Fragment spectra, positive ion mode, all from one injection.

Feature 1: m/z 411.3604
strong (>30%): 411.3625 [C29H47O+ (precursor)]
medium (5-30%): 81.0701 [C6H9+] 95.0856 [C7H11+]
weak (<5%): 57.0704 [C4H9+] 67.0545 69.0702 [C5H9+] 71.0859 [C5H11+] 79.0545 [C6H7+] 83.0856 [C6H11+] 85.1012 [C6H13+] 87.0441 93.0700 [C7H9+] 97.1011 [C7H13+] 105.0697 107.0492 [C7H7O+] 107.0859 [C8H11+] 109.1013 [C8H13+] 111.1169 [C8H15+] 121.1016 123.1164 [C9H15+] 131.0857 133.1011 135.1170 [C10H15+] 145.1012 [C11H13+] 147.1172 [C11H15+] 149.1329 [C11H17+] 157.1012 [C12H13+] 159.1171 [C12H15+] 163.1482 [C12H19+] 171.1164 173.1323 175.1118 [C12H15O+] 197.1331 213.1637 253.1940 393.3499 [C29H45+ (loss of H2O)]
Likely formula C29H46O ([M+H]+, ion C29H47O+). Likely class: Steroids and steroid derivatives. (p = 0.81). tR 6.7 min.
Chance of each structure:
- Stigmasta-3,5-dien-7-one, CCC(CCC(C)C1CCC2C3C(=O)C=C4C=CCCC4(C)C3CCC12C)C(C)C as [M+H]+: 32%
- CCC(CCC(C)C1CCC2C3C(=O)C=C4CC(O)CCC4(C)C3CCC12C)C(C)C as [M+H-H2O]+: 6%
- Stigmasta-4,6-dien-3-one, CCC(CCC(C)C1CCC2C3C=CC4=CC(=O)CCC4(C)C3CCC12C)C(C)C as [M+H]+: 4%
- not listed: 58%

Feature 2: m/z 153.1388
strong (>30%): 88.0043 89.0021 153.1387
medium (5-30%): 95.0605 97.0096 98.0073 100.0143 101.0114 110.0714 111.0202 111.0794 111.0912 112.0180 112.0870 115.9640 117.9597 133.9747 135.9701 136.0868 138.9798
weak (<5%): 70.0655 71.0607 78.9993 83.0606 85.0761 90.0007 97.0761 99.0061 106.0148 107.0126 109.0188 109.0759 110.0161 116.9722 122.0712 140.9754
Best ion formula, uncertain: C9H17N2+. This ion alone may not settle the call. Some main peaks are unassigned, so the spectrum may be mixed. tR 6.7 min.

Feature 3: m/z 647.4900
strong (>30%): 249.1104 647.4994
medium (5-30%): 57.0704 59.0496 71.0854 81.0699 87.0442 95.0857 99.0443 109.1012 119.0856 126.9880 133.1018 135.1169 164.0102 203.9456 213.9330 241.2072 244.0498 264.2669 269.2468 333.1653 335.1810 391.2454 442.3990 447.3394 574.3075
By mass alone: 135.1169 C10H15+, 119.0856 C9H11+, 109.1012 C8H13+, 95.0857 C7H11+, 87.0442 C4H7O2+, 81.0699 C6H9+, 71.0854 C5H11+, 59.0496 C3H7O+, 57.0704 C4H9+. No confident formula. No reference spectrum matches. tR 6.7 min.

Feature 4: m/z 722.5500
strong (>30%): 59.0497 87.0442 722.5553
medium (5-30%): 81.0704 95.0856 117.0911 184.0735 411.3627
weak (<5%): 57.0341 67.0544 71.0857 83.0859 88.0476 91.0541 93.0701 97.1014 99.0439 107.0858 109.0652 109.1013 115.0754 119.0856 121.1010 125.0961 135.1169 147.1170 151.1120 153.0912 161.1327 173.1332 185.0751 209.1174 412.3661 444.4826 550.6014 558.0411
By mass alone: 95.0856 C7H11+, 87.0442 C4H7O2+, 81.0704 C6H9+, 59.0497 C3H7O+. Formula candidates: C42H77NO6P+ (97% of fragment height). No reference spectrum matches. tR 6.7 min.

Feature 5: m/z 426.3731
strong (>30%): 159.1171 [C12H15+] 367.3364 [C27H43+ (loss of C2H5NO)] 426.3742 [C29H48NO+ (precursor)]
medium (5-30%): 60.0450 [C2H6NO+] 69.0703 [C5H9+] 81.0701 [C6H9+] 83.0856 [C6H11+] 95.0857 [C7H11+] 97.1013 [C7H13+] 107.0856 [C8H11+] 109.1010 [C8H13+] 111.1168 [C8H15+] 119.0857 [C9H11+] 121.1013 123.1169 [C9H15+] 133.1013 135.1171 [C10H15+] 145.1013 [C11H13+] 147.1168 [C11H15+] 161.1327 [C12H17+] 173.1326 [C13H17+] 384.3624 [C27H46N+ (loss of C2H2O)]
weak (<5%): 55.0547 [C4H7+] 57.0704 [C4H9+] 67.0546 [C5H7+] 71.0860 [C5H11+] 85.1016 [C6H13+] 93.0699 [C7H9+] 105.0702 [C8H9+] 149.1323 [C11H17+] 213.1636 [C16H21+] 218.1544 [C14H20NO+] 227.1805 [C17H23+] 241.1952 [C18H25+] 255.2109 [C19H27+] 368.3416
Best ion formula, uncertain: C29H48NO+. Likely class: Steroids and steroid derivatives. (p = 0.76). tR 6.7 min.
Chance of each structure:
- CC(=O)NC1CCC2(C)C(=CC=C3C2CCC2(C)C3CCC2C(C)CCCC(C)C)C1 as [M+H]+: 7%
- CC(=O)NC1CC2C3CCC(C(C)CCCC(C)C)C3(C)CCC2C2(C)CCC(O)CC12O as [M+H-2H2O]+: 4%
- not listed: 89%

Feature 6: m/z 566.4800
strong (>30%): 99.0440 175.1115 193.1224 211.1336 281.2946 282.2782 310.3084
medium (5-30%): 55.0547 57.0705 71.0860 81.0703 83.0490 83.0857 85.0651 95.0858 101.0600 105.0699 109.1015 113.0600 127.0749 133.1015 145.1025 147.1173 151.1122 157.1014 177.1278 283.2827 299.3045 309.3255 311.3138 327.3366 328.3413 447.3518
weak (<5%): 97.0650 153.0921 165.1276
By mass alone: 157.1014 C12H13+, 147.1173 C11H15+, 109.1015 C8H13+, 105.0699 C8H9+, 95.0858 C7H11+, 83.0857 C6H11+, 81.0703 C6H9+, 71.0860 C5H11+, 57.0705 C4H9+, 55.0547 C4H7+. No confident formula. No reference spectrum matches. tR 6.6 min.

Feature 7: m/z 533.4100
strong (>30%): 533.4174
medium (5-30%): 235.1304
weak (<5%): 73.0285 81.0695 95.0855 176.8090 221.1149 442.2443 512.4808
By mass alone: 95.0855 C7H11+, 81.0695 C6H9+, 73.0285 C3H5O2+. No confident formula. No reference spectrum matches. tR 6.7 min.

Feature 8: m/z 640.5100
strong (>30%): 81.0700 [C6H9+] 95.0859 [C7H11+] 99.0441 [C5H7O2+] 149.0964 [C10H13O+] 167.1067 [C10H15O2+] 183.1015 [C10H15O3+] 195.1019 [C11H15O3+] 229.1075 [C11H17O5+] 275.1641 [C17H23O3+] 293.1747 [C17H25O4+] 342.3090
medium (5-30%): 57.0705 [C4H9+] 67.0547 [C5H7+] 69.0702 [C5H9+] 83.0859 [C6H11+] 93.0699 [C7H9+] 107.0856 [C8H11+] 109.0648 [C7H9O+] 109.1011 [C8H13+] 111.0805 [C7H11O+] 119.0859 [C9H11+] 121.1012 123.1164 [C9H15+] 125.0962 133.1014 137.0961 [C9H13O+] 151.1116 [C10H15O+] 153.0912 [C9H13O2+] 163.1109 [C11H15O+] 165.0905 [C10H13O2+] 227.1277 [C12H19O4+] 311.1837 [C17H27O5+] 341.3049 [C21H41O3+] 385.2346 447.3457 605.4752 [C37H65O6+ (loss of H2O + NH3)]
Best ion formula, uncertain: C37H70NO7+. This scan alone may not settle the call. (p = 0.61). tR 6.7 min.

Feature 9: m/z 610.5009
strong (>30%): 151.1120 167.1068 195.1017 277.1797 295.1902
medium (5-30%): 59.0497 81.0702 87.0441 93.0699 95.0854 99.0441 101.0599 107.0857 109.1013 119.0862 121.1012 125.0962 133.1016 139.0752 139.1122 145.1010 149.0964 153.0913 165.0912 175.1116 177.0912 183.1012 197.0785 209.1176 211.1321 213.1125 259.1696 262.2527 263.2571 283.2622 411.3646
By mass alone: 145.1010 C11H13+, 139.1122 C9H15O+, 119.0862 C9H11+, 109.1013 C8H13+, 107.0857 C8H11+, 95.0854 C7H11+, 93.0699 C7H9+, 87.0441 C4H7O2+, 81.0702 C6H9+, 59.0497 C3H7O+. Formula candidates: C36H68NO6+ (92% of fragment height). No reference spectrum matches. tR 6.8 min.

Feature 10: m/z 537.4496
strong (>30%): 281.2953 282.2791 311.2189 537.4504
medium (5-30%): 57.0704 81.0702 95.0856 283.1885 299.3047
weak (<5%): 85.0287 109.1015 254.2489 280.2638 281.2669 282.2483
By mass alone: 95.0856 C7H11+, 81.0702 C6H9+, 57.0704 C4H9+. No confident formula. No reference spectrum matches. tR 6.7 min.

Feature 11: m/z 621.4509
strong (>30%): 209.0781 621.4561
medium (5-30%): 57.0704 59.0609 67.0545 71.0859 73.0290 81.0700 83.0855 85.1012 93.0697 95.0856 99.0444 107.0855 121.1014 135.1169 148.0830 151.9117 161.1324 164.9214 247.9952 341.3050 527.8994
By mass alone: 161.1324 C12H17+, 135.1169 C10H15+, 107.0855 C8H11+, 95.0856 C7H11+, 93.0697 C7H9+, 85.1012 C6H13+, 83.0855 C6H11+, 81.0700 C6H9+, 73.0290 C3H5O2+, 71.0859 C5H11+, 67.0545 C5H7+, 59.0609 C2H7N2+, 57.0704 C4H9+. No confident formula. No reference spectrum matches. tR 6.7 min.

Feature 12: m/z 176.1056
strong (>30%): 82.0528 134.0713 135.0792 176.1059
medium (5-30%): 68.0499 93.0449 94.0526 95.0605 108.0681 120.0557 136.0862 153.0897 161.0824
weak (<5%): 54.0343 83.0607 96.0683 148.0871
By mass alone: 68.0499 C4H6N+. No confident formula. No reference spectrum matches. tR 6.7 min.

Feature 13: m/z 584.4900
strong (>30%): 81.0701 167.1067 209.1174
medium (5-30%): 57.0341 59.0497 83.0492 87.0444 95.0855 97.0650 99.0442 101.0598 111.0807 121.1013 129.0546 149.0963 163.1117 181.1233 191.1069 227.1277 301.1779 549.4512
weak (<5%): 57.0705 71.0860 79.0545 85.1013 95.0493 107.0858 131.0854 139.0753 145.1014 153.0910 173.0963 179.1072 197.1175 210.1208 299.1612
Formula candidates: C34H66NO6+ (96% of fragment height). The first would be C34H62O6 as [M+NH4]+. Assuming C34H66NO6+: peaks explained: 549.4512 C34H61O5+, 227.1277 C12H19O4+, 209.1174 C12H17O3+, 191.1069 C12H15O2+, 181.1233 C11H17O2+, 167.1067 C10H15O2+, 163.1117 C11H15O+, 149.0963 C10H13O+, 129.0546 C6H9O3+, 111.0807 C7H11O+, 101.0598 C5H9O2+, 99.0442 C5H7O2+, 97.0650 C6H9O+, 95.0855 C7H11+, 87.0444 C4H7O2+, 83.0492 C5H7O+, 81.0701 C6H9+, 71.0860 C5H11+, 59.0497 C3H7O+, 57.0705 C4H9+, 57.0341 C3H5O+. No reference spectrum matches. tR 6.8 min.

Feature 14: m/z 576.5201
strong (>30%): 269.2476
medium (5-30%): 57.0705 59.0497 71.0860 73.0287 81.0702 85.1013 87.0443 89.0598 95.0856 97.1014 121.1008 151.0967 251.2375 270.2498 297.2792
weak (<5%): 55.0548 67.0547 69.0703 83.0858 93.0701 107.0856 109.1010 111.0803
Formula candidates: C33H70NO6+ (96% of fragment height). The first would be C33H66O6 as [M+NH4]+. Assuming C33H70NO6+: main product ions: 297.2792 C19H37O2+, 269.2476 C17H33O2+, 251.2375 C17H31O+, 151.0967 C6H15O4+, 97.1014 C7H13+, 95.0856 C7H11+, 87.0443 C4H7O2+, 85.1013 C6H13+, 81.0702 C6H9+, 73.0287 C3H5O2+, 71.0860 C5H11+, 59.0497 C3H7O+, 57.0705 C4H9+. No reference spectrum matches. tR 6.7 min.

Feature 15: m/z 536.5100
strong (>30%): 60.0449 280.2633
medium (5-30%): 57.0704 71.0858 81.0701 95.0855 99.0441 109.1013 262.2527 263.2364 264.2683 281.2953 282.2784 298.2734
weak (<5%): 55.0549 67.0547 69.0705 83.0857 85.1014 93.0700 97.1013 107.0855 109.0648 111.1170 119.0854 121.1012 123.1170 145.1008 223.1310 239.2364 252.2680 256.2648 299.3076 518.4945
By mass alone: 109.1013 C8H13+, 95.0855 C7H11+, 81.0701 C6H9+, 71.0858 C5H11+, 60.0449 C2H6NO+, 57.0704 C4H9+. No confident formula. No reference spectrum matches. tR 6.6 min.

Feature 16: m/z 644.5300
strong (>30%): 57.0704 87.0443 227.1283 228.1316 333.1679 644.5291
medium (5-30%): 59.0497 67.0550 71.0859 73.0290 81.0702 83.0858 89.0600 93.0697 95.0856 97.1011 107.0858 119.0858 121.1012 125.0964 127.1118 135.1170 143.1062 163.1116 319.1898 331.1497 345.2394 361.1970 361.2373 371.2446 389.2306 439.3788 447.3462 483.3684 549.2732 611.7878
By mass alone: 135.1170 C10H15+, 119.0858 C9H11+, 107.0858 C8H11+, 97.1011 C7H13+, 95.0856 C7H11+, 93.0697 C7H9+, 89.0600 C4H9O2+, 87.0443 C4H7O2+, 83.0858 C6H11+, 81.0702 C6H9+, 73.0290 C3H5O2+, 71.0859 C5H11+, 67.0550 C5H7+, 59.0497 C3H7O+, 57.0704 C4H9+. No confident formula. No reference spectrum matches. tR 6.6 min.

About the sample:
Organism: Homo sapiens
MS platform: Q Exactive
Extract: ethanol-water (9:1)
Material: vagina
Method: C18 positive ESI, Q Exactive
Clinical group: healthy
Title: Amerindians UrbanizationGradient
Keywords: feces, urine, skin, urban
